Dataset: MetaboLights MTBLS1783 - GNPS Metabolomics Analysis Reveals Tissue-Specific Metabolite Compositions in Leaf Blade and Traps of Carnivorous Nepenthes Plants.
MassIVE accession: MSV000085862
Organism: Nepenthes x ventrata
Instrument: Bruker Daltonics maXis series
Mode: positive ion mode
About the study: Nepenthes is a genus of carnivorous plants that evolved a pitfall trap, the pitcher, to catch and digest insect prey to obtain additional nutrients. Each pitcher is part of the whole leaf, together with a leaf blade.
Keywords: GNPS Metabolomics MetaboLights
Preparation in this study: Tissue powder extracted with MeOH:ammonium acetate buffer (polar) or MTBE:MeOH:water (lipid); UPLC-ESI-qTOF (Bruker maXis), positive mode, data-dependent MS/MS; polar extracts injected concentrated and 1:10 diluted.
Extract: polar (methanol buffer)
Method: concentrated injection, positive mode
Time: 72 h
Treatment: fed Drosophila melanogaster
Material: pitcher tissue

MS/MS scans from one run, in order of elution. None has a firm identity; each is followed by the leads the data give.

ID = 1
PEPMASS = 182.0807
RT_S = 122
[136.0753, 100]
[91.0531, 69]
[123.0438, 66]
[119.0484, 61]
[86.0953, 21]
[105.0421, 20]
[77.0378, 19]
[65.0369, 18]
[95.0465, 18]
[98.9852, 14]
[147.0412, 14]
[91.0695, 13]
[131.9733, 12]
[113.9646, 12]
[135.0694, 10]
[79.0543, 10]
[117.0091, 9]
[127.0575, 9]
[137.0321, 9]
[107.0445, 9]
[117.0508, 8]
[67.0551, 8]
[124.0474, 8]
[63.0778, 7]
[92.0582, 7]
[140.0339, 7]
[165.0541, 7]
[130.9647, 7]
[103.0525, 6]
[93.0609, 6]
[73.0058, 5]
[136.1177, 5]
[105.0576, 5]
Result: Likely Tyrosine, NC(Cc1ccc(O)cc1)C(=O)O (C9H11NO3, [M+H]+). Class: Carboxylic acids and derivatives. Estimated probability 0.87.
Assigned peaks: m/z 77.0378 C6H5+ phenyl; m/z 79.0543 C6H7+; m/z 91.0531 C7H7+ benzyl/tropylium; m/z 119.0484 C8H7O+ loss of CH5NO2; m/z 123.0438 C7H7O2+ loss of C2H5NO; m/z 136.0753 C8H10NO+ tyrosine immonium; m/z 140.0339 C6H6NO3+ loss of C3H6; m/z 165.0541 C9H9O3+ loss of NH3
Structure candidates for C9H11NO3 [M+H]+, most likely first: Tyrosine, NC(Cc1ccc(O)cc1)C(=O)O 0.87; other 0.13

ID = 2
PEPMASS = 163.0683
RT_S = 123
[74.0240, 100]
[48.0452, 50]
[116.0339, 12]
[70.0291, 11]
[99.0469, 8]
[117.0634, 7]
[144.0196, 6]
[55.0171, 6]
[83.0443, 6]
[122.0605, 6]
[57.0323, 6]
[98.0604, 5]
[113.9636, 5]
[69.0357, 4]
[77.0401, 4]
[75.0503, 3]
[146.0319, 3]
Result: Formula: undetermined. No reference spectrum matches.

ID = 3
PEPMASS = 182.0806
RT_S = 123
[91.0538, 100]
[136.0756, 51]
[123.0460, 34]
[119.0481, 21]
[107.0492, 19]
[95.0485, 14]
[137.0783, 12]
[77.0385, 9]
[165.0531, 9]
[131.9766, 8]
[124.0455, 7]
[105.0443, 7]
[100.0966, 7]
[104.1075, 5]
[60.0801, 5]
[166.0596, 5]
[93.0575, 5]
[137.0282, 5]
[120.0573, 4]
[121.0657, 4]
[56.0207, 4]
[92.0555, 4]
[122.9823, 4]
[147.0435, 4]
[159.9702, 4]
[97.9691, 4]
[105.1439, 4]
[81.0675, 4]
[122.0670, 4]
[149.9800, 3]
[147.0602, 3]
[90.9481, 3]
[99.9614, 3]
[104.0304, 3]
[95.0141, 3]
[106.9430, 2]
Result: Likely Tyrosine, NC(Cc1ccc(O)cc1)C(=O)O (C9H11NO3, [M+H]+). Class: Carboxylic acids and derivatives. Estimated probability 0.88.
Assigned peaks: m/z 77.0385 C6H5+ phenyl; m/z 91.0538 C7H7+ benzyl/tropylium; m/z 95.0485 C6H7O+ (*c1ccc(O)cc1); m/z 107.0492 C7H7O+ hydroxybenzyl; m/z 119.0481 C8H7O+ loss of CH5NO2; m/z 136.0756 C8H10NO+ tyrosine immonium; m/z 165.0531 C9H9O3+ loss of NH3
Structure candidates for C9H11NO3 [M+H]+, most likely first: Tyrosine, NC(Cc1ccc(O)cc1)C(=O)O 0.88; other 0.12

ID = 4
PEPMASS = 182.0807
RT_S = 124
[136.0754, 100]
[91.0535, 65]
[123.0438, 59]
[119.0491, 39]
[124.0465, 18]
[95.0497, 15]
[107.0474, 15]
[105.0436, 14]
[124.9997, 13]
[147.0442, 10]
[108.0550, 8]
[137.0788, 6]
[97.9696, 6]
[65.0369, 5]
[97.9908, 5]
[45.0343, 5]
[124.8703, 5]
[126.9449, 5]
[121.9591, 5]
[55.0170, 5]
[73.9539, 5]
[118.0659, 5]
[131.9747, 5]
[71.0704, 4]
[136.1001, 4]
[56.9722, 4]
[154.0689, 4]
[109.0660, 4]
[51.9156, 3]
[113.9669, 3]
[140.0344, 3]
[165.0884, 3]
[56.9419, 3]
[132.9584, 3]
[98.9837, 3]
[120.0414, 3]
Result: Likely Tyrosine, NC(Cc1ccc(O)cc1)C(=O)O (C9H11NO3, [M+H]+). Class: Carboxylic acids and derivatives. Estimated probability 0.87.
Assigned peaks: m/z 45.0343 C2H5O+; m/z 55.0170 C3H3O+; m/z 91.0535 C7H7+ benzyl/tropylium; m/z 95.0497 C6H7O+ (*c1ccc(O)cc1); m/z 119.0491 C8H7O+ loss of CH5NO2; m/z 123.0438 C7H7O2+ loss of C2H5NO; m/z 136.0754 C8H10NO+ tyrosine immonium; m/z 147.0442 C9H7O2+ loss of H2O + NH3
Structure candidates for C9H11NO3 [M+H]+, most likely first: Tyrosine, NC(Cc1ccc(O)cc1)C(=O)O 0.87; other 0.13

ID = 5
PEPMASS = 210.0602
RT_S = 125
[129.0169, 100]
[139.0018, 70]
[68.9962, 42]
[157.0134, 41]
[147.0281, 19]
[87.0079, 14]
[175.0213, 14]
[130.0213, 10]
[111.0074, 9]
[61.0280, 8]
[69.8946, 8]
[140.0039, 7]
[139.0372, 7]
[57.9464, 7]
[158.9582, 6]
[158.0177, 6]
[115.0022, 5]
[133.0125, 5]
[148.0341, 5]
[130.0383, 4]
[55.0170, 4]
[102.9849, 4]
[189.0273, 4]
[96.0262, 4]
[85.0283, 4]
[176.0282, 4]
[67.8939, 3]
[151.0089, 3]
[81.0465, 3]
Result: Likely Citric acid, O=C(O)CC(O)(CC(=O)O)C(=O)O (C6H8O7, [M+NH4]+). Class: Carboxylic acids and derivatives. Estimated probability 0.81.
Assigned peaks: m/z 55.0170 C3H3O+; m/z 61.0280 C2H5O2+; m/z 68.9962 C3HO2+; m/z 87.0079 C3H3O3+; m/z 111.0074 C5H3O3+ loss of CH9NO4; m/z 115.0022 C4H3O4+ loss of C2H9NO3; m/z 129.0169 C5H5O4+ loss of CH7NO3; m/z 133.0125 C4H5O5+ (*C(O)(CC(=O)O)C(=O)O); m/z 147.0281 C5H7O5+ loss of CH5NO2; m/z 157.0134 C6H5O5+ loss of 2 H2O + NH3
Structure candidates for C6H8O7 [M+NH4]+, most likely first: Citric acid, O=C(O)CC(O)(CC(=O)O)C(=O)O 0.81; other 0.19

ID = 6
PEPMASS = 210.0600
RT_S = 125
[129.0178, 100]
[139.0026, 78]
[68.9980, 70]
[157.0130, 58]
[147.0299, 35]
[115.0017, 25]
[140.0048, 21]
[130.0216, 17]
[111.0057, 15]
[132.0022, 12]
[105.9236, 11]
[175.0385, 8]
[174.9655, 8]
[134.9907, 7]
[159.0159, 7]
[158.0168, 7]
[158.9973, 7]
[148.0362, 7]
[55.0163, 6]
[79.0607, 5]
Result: Likely Citric acid, O=C(O)CC(O)(CC(=O)O)C(=O)O (C6H8O7, [M+NH4]+). Class: Carboxylic acids and derivatives. A better scan would help confirm this. Estimated probability 0.86.
Assigned peaks: m/z 115.0017 C4H3O4+ loss of C2H9NO3; m/z 129.0178 C5H5O4+ loss of CH7NO3; m/z 157.0130 C6H5O5+ loss of 2 H2O + NH3
Structure candidates for C6H8O7 [M+NH4]+, most likely first: Citric acid, O=C(O)CC(O)(CC(=O)O)C(=O)O 0.86; other 0.14

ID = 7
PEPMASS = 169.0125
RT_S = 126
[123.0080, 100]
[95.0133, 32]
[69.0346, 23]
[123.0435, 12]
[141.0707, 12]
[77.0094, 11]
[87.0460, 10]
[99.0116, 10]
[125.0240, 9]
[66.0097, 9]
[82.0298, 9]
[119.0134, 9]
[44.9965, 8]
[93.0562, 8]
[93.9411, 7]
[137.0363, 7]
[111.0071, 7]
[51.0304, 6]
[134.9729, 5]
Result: Ion C7H5O5+, likely [M+H]+ of C7H4O5; structure open. Estimated probability 0.72.
Assigned peaks: m/z 44.9965 CHO2+; m/z 95.0133 C5H3O2+ loss of C2H2O3; m/z 111.0071 C5H3O3+ loss of C2H2O2
Structure candidates for C7H4O5 [M+H]+, most likely first: 3,4-bis(oxomethylidene)oxolane-2-carboxylic acid, O=C=C1COC(C(=O)O)C1=C=O 0.11; other 0.89

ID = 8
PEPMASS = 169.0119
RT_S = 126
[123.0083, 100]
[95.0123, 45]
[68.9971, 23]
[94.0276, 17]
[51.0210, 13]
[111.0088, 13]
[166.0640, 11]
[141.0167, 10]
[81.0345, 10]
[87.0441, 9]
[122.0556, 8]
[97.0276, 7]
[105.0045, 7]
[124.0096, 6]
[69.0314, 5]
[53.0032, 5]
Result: Ion formula C7H5O5+; adduct and structure open. A better scan would help confirm this.
